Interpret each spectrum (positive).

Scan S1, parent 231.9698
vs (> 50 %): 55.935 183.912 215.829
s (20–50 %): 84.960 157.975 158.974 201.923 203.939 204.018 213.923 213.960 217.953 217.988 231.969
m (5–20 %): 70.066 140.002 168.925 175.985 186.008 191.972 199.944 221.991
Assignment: Reads as inorganic or metal-containing ion. The spectrum may be mixed. Observed at 2.2 min. Collision energy 40.

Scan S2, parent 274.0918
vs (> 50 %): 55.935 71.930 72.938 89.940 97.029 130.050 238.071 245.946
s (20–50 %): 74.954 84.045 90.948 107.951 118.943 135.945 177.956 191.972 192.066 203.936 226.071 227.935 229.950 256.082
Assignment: Mass differences fit H2O to 256.082, 2 H2O to 238.071. Low-mass fragments fit 130.050 C5H8NO3+, 97.029 C5H5O2+, 84.045 C4H6NO+. Often a marker: 84.045 (glutamate or glutamine fragment); isomers are possible. Formula: undetermined. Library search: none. The spectrum may be mixed. Observed at 2.3 min. Collision energy 40.

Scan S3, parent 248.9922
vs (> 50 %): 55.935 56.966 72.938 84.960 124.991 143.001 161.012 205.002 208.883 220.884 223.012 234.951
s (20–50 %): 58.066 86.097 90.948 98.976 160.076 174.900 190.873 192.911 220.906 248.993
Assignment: Mass differences fit CO2 to 205.002. Formula: undetermined. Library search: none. The spectrum may be mixed. Observed at 2.3 min. Collision energy 40.

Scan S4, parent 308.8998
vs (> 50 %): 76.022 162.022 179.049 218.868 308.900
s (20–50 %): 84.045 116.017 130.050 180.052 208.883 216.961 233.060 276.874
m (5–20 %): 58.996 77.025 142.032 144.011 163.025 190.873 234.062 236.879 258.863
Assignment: Reads as inorganic or metal-containing ion. This scan alone may not settle the call. The spectrum may be mixed. Observed at 2.3 min. Collision energy 40.

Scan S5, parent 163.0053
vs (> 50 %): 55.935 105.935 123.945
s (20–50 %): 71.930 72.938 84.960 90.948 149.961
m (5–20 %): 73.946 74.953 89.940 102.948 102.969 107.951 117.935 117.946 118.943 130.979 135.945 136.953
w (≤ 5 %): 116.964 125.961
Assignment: Reads as inorganic or metal-containing ion. The spectrum may be mixed. Observed at 2.3 min. Collision energy 40.

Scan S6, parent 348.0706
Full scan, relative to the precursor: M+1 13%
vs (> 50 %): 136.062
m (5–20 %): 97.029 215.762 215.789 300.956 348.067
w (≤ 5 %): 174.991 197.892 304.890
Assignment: Tentatively adenosine 5'-monophosphate, Nc1ncnc2c1ncn2C1OC(COP(=O)(O)O)C(O)C1O or a related isomer (C10H14N5O7P, [M+H]+). This scan alone may not settle the call. Observed at 2.3 min. Collision energy 40.
Possible structures for C10H14N5O7P [M+H]+ (probability): 0.25 adenosine 5'-monophosphate, Nc1ncnc2c1ncn2C1OC(COP(=O)(O)O)C(O)C1O | 0.15 2'-Adenylic acid, Nc1ncnc2c1ncn2C1OC(CO)C(O)C1OP(=O)(O)O | 0.15 3'-AMP, Nc1ncnc2c1ncn2C1OC(CO)C(OP(=O)(O)O)C1O | 0.05 Alpha-adenosine monophosphate, Nc1ncnc2ncn(C3OC(COP(=O)(O)O)C(O)C3O)c12 | 0.40 not listed
Annotated peaks: 136.062 C5H6N5+ | 97.029 C5H5O2+

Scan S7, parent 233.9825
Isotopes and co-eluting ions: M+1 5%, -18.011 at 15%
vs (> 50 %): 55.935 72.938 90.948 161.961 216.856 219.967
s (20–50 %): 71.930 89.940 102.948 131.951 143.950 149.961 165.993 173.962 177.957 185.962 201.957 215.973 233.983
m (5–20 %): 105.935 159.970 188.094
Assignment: Reads as inorganic or metal-containing ion. Observed at 2.3 min. Collision energy 40.

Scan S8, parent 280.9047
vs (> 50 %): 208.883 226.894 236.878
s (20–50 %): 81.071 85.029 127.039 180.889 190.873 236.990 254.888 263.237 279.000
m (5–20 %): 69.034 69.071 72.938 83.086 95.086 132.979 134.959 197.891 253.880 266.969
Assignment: Reads as inorganic or metal-containing ion. The spectrum may be mixed. Observed at 2.3 min. Collision energy 40.

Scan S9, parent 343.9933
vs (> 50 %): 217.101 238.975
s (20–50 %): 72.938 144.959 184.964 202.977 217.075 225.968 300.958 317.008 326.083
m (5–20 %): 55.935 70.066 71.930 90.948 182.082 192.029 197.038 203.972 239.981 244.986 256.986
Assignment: Reads as inorganic or metal-containing ion. This scan alone may not settle the call. The spectrum may be mixed. Observed at 2.3 min. Collision energy 40.

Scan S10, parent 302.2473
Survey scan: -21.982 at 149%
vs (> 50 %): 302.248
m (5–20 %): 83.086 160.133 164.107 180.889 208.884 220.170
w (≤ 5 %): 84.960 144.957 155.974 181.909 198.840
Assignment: Best ion formula, uncertain: C20H32NO+. Observed at 2.3 min. Collision energy 40.

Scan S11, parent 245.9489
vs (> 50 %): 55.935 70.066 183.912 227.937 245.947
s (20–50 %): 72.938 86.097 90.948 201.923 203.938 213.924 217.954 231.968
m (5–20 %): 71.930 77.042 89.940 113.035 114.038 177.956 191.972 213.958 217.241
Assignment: Reads as inorganic or metal-containing ion. The spectrum may be mixed. Observed at 2.3 min. Collision energy 40.

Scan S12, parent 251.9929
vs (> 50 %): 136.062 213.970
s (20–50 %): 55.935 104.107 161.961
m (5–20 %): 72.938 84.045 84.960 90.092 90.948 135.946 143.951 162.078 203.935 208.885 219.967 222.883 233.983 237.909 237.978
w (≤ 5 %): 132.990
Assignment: Reads as inorganic or metal-containing ion. The spectrum may be mixed. Observed at 2.3 min. Collision energy 40.

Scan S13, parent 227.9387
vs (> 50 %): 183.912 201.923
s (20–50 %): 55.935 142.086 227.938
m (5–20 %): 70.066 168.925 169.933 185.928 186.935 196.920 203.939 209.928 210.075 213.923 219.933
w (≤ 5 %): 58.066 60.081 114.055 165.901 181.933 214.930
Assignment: Reads as inorganic or metal-containing ion. The spectrum may be mixed. Observed at 2.3 min. Collision energy 40.

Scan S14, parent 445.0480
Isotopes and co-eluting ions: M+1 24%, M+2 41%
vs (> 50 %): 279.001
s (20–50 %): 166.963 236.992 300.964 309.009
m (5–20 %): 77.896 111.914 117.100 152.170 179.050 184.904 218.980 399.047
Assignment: Formula candidates: C15H17N4O8S2+ (64% of fragment height). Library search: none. Observed at 2.2 min. Collision energy 40.

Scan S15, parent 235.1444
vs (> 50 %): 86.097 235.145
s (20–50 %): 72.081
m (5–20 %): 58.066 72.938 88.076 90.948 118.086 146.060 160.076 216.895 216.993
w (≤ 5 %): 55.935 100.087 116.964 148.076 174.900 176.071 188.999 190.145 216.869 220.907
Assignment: Low-mass fragments fit 88.076 C4H10NO+, 86.097 C5H12N+, 72.081 C4H10N+, 58.066 C3H8N+. Often a marker: 86.097 (leucine or isoleucine immonium); isomers are possible. Formula: undetermined. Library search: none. The spectrum may be mixed. Observed at 2.3 min. Collision energy 40.

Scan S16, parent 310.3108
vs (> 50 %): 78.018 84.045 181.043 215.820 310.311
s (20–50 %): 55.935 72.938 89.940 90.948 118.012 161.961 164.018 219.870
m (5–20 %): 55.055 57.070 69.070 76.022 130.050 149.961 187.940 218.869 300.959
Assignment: Low-mass fragments fit 84.045 C4H6NO+, 69.070 C5H9+, 57.070 C4H9+, 55.055 C4H7+. Often a marker: 84.045 (glutamate or glutamine fragment); isomers are possible. Formula: undetermined. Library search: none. The spectrum may be mixed. Observed at 2.2 min. Collision energy 40.

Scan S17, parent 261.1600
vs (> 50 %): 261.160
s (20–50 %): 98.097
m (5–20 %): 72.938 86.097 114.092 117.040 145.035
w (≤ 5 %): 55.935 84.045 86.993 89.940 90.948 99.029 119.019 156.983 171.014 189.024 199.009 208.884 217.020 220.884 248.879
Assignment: Best ion formula, uncertain: C15H21N2O2+. This spectrum alone may not be enough to confirm it. The spectrum may be mixed. Observed at 2.3 min. Collision energy 40.
Annotated peaks: 261.160 precursor | 114.092 C6H12NO+ | 98.097 C6H12N+ | 86.097 C5H12N+ | 84.045 C4H6NO+

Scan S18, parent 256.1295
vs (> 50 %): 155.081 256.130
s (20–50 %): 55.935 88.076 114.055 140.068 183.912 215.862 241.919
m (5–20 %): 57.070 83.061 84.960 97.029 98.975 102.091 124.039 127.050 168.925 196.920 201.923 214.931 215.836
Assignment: Composition C11H18N3O4+; not identified further. Class: Carboxylic acids and derivatives. This scan alone may not settle the call. The spectrum may be mixed. Observed at 2.3 min. Collision energy 40.
Annotated peaks: 256.130 precursor | 155.081 C7H11N2O2+ | 127.050 C5H7N2O2+ | 124.039 C6H6NO2+ | 114.055 C5H8NO2+ | 102.091 C5H12NO+ | 97.029 C5H5O2+ | 88.076 C4H10NO+ | 83.061 C4H7N2+ | 57.070 C4H9+

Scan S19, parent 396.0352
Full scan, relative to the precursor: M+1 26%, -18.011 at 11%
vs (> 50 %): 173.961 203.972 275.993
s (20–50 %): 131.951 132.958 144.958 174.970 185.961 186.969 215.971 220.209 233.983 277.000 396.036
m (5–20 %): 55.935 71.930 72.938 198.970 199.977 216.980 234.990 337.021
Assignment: Reads as inorganic or metal-containing ion. Observed at 2.3 min. Collision energy 40.

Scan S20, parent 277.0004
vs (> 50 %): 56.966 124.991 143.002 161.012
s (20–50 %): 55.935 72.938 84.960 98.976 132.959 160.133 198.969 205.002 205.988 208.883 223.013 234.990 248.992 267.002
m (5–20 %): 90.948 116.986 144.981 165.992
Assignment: Formula: undetermined. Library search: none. The spectrum may be mixed. Observed at 2.3 min. Collision energy 40.

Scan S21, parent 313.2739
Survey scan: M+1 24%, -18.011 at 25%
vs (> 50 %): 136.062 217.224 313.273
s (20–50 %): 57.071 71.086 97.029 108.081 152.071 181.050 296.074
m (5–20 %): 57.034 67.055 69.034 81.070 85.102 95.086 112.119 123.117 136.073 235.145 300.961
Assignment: Best ion formula, uncertain: C19H37O3+. Observed at 2.3 min. Collision energy 40.

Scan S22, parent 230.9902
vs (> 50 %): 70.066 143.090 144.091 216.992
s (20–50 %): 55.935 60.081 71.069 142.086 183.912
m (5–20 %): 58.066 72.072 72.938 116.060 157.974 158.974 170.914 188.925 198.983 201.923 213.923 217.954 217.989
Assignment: Formula: undetermined. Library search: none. The spectrum may be mixed. Observed at 2.3 min. Collision energy 40.

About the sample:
Organism or sample type: Triticum aestivum
MS platform: Thermo Q Exactive HF-X Orbitrap
Extract: 80% methanol
Strain: Zhengmai 7698
Material: grain
Method: positive polarity, C18
Sample metadata: chromatography: Reversed phase; Thermo Hypersil GOLD C18 (100 x 2.1mm, 1.9um); cultivar: ZM7698
Data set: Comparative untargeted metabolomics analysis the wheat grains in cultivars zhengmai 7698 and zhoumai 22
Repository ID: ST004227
